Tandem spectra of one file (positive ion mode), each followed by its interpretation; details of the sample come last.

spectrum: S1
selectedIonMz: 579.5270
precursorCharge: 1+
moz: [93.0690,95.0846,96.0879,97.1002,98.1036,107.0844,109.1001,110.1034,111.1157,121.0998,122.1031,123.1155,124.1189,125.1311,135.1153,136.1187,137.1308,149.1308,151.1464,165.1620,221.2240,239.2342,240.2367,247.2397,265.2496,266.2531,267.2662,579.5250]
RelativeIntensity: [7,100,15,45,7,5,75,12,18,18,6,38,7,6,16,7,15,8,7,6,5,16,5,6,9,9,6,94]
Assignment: Fragments with one fitting formula: 165.1620 C12H21+, 151.1464 C11H19+, 149.1308 C11H17+, 137.1308 C10H17+, 135.1153 C10H15+, 125.1311 C9H17+, 123.1155 C9H15+, 121.0998 C9H13+, 111.1157 C8H15+, 109.1001 C8H13+, 97.1002 C7H13+, 95.0846 C7H11+, 93.0690 C7H9+. No confident formula. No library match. It comes off at 72.9 min.

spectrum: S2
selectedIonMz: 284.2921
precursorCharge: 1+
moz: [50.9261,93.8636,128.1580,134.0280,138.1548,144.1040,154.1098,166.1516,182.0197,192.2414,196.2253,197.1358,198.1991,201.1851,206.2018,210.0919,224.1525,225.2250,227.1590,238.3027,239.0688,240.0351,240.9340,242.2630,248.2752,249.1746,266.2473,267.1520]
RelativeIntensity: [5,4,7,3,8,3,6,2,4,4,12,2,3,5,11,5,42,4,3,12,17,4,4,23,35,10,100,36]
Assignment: Ion formula probably C18H38NO+. Much of the strong signal is not assigned to this ion. It comes off at 78.8 min.

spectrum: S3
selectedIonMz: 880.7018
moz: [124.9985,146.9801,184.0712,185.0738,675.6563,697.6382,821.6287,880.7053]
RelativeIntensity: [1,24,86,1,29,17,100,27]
assignment: [null,"C2H5NaO4P+",null,null,null,"C45H86NaO3+ (C5H14NO4P lost)","C47H91NaO7P+ (C3H9N lost)","C50H100NNaO7P+ (precursor)"]
Assignment: Likely the lipid PC O-42:1 (C50H100NO7P, [M+Na]+). It comes off at 84.7 min.

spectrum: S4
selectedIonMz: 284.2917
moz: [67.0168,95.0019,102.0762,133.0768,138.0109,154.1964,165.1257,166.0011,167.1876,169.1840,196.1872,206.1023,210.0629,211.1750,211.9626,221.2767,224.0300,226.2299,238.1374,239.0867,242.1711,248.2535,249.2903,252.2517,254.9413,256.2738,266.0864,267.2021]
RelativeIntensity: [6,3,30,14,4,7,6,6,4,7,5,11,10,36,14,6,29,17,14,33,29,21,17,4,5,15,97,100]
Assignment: Fragments with one fitting formula: 67.0168 C4H3O+. No confident formula. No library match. It comes off at 83.4 min.

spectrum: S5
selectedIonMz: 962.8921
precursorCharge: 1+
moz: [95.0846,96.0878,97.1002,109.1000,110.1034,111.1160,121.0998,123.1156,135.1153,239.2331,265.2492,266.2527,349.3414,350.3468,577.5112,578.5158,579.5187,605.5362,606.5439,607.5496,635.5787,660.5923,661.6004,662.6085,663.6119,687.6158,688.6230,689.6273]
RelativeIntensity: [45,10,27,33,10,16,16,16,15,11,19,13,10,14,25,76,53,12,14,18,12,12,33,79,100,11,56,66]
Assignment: Ion formula probably C61H118NO6+. What was isolated is the M+2 isotope of that ion. It comes off at 73.0 min.

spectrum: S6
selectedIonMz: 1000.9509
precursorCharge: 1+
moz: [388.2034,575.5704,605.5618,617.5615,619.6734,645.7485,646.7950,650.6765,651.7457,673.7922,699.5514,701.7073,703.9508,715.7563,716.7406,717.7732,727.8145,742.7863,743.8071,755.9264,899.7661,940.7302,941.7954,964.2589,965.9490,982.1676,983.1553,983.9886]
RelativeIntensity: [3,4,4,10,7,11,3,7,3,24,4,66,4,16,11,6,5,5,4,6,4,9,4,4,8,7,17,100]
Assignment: Ion formula probably C65H126NO5+. A better scan would help confirm this. It comes off at 74.3 min.

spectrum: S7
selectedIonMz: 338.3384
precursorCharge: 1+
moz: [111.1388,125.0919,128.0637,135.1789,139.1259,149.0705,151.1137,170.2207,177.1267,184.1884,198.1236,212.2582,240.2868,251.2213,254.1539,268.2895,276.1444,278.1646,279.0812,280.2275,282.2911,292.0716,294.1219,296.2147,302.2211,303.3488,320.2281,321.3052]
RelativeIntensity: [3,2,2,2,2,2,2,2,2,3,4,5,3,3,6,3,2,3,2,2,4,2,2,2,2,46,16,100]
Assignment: Ion formula C22H44NO+; adduct and structure open. A better scan would help confirm this. It comes off at 87.6 min.

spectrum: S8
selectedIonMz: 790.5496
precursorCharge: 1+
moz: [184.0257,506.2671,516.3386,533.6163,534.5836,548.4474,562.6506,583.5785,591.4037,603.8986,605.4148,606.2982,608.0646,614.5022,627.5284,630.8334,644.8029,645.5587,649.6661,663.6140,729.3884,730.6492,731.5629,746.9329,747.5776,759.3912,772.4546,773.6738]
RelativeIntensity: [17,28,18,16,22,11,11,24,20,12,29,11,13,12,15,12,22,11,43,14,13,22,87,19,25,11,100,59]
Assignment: Ion formula C42H81NO10P+; adduct and structure open. A better scan would help confirm this. It comes off at 84.3 min.

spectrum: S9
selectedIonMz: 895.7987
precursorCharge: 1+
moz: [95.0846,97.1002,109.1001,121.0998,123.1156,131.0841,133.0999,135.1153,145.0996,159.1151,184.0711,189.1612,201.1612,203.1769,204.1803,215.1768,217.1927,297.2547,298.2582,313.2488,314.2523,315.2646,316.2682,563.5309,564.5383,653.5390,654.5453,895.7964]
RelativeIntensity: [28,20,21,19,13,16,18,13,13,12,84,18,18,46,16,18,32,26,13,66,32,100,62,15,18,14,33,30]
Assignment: Fragments with one fitting formula: 159.1151 C12H15+, 145.0996 C11H13+, 135.1153 C10H15+, 133.0999 C10H13+, 131.0841 C10H11+, 123.1156 C9H15+, 121.0998 C9H13+, 109.1001 C8H13+, 97.1002 C7H13+, 95.0846 C7H11+. No confident formula. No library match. It comes off at 72.1 min.

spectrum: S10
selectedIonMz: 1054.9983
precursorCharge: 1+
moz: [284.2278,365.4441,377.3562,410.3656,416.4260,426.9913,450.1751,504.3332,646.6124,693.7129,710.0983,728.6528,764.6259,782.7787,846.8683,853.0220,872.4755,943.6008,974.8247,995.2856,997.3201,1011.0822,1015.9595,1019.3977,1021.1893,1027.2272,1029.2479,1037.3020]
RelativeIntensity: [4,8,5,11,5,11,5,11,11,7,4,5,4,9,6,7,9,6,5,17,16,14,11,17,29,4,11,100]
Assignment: Ion formula probably C69H132NO5+. Another ion of the same compound would help confirm this. It comes off at 75.0 min.

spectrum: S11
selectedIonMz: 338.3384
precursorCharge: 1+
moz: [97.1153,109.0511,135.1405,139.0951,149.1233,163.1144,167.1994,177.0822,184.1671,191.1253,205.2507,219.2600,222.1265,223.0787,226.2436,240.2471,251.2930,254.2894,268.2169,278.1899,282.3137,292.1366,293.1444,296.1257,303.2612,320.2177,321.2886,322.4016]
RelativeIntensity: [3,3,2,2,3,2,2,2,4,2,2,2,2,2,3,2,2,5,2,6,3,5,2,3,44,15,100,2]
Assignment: Ion formula C22H44NO+; adduct and structure open. A better scan would help confirm this. Much of the strong signal is not assigned to this ion. It comes off at 86.5 min.

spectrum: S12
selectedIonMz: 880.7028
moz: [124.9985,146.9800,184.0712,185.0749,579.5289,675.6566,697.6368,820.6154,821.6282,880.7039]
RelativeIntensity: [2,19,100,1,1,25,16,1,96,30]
assignment: [null,"C2H5NaO4P+",null,null,null,null,null,null,"C47H91NaO7P+ (C3H9N lost)","C50H100NNaO7P+ (precursor)"]
Assignment: Ion formula probably C50H100NNaO7P+. Class: Glycerophospholipids. It comes off at 82.3 min.

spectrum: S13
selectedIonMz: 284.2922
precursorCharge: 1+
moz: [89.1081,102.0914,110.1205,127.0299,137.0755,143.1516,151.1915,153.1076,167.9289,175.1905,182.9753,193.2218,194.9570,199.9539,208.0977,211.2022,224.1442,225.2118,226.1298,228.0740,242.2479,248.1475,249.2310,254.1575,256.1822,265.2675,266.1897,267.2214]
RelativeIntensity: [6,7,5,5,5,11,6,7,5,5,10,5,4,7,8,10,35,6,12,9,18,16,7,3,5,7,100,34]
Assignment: Ion formula probably C18H38NO+. Much of the strong signal is not assigned to this ion. It comes off at 87.5 min.

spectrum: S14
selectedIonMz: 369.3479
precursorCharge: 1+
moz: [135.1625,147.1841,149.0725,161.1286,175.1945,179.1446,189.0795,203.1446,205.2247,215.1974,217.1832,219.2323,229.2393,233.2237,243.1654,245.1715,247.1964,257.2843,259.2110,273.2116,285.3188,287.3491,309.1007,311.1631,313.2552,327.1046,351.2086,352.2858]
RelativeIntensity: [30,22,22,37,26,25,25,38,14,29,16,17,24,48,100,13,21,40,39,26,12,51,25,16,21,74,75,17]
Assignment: Ion formula probably C27H45+. A better scan would help confirm this. Much of the strong signal is not assigned to this ion. It comes off at 76.5 min.

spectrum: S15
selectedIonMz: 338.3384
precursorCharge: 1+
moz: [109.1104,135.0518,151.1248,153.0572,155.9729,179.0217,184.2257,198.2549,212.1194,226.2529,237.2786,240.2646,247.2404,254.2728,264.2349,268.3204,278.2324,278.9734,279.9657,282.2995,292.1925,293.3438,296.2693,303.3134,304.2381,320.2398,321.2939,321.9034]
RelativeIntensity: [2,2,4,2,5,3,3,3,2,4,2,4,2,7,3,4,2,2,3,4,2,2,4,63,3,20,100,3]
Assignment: Ion formula C22H44NO+; adduct and structure open. A better scan would help confirm this. Much of the strong signal is not assigned to this ion. It comes off at 89.1 min.

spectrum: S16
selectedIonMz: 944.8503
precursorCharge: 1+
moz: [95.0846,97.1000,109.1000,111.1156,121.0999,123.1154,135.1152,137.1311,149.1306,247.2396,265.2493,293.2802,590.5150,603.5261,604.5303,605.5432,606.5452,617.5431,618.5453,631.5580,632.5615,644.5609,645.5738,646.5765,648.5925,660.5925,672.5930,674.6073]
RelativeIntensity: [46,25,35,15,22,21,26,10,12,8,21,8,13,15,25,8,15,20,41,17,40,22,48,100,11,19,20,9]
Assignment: Fragments with one fitting formula: 149.1306 C11H17+, 137.1311 C10H17+, 135.1152 C10H15+, 123.1154 C9H15+, 121.0999 C9H13+, 111.1156 C8H15+, 109.1000 C8H13+, 97.1000 C7H13+, 95.0846 C7H11+. No confident formula. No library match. It comes off at 72.2 min.

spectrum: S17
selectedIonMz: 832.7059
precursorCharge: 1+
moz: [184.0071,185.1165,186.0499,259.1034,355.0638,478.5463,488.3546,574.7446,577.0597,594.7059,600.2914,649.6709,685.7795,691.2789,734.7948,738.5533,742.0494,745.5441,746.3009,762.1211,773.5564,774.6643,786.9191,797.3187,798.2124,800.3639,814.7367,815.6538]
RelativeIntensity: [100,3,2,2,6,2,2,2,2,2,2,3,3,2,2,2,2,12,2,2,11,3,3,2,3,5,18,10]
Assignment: Ion formula probably C50H94N3O6+. Another ion of the same compound would help confirm this. Much of the strong signal is not assigned to this ion. It comes off at 89.9 min.

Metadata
Source: Homo sapiens
Acquired on: LTQ Orbitrap Velos
Material: cultured lung cells, lipid extract
Extract: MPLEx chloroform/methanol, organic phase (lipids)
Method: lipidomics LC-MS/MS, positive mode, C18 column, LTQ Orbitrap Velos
Treatment: pandemic H1N1 influenza virus (Cal04)
Time: 24 h
Strain: Calu-3
Title: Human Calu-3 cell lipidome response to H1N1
Keywords: omics, lipidomics, H7N9
